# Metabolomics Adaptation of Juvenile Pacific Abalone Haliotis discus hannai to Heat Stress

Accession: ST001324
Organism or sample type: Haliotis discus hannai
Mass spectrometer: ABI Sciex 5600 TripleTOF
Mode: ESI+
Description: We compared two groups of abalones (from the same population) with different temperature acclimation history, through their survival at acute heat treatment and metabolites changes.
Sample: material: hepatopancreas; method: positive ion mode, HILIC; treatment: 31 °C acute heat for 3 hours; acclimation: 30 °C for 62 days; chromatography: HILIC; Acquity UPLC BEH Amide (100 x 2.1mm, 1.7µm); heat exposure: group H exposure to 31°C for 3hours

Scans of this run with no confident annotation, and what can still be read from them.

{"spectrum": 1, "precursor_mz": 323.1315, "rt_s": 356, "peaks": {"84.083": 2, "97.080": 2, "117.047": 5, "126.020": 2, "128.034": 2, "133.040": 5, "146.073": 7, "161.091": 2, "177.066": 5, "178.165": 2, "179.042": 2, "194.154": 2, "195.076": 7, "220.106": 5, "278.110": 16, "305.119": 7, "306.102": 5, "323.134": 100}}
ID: Low-mass fragments fit 126.020 C5H4NO3+, 84.083 C5H10N+.

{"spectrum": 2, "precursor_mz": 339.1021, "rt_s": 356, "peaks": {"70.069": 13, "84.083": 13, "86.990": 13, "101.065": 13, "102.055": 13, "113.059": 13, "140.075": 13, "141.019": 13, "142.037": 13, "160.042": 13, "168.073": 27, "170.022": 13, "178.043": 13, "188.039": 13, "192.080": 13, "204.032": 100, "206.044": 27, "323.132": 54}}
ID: Low-mass fragments fit 102.055 C4H8NO2+, 84.083 C5H10N+.

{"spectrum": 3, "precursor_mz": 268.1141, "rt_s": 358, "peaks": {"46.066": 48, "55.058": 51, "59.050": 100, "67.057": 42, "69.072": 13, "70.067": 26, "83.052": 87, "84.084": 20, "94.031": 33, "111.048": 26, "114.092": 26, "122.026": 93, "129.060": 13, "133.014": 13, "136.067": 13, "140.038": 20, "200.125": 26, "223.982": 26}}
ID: Low-mass fragments fit 70.067 C4H8N+, 69.072 C5H9+, 59.050 C3H7O+, 46.066 C2H8N+. Often a marker: 70.067 (proline immonium); isomers are possible.
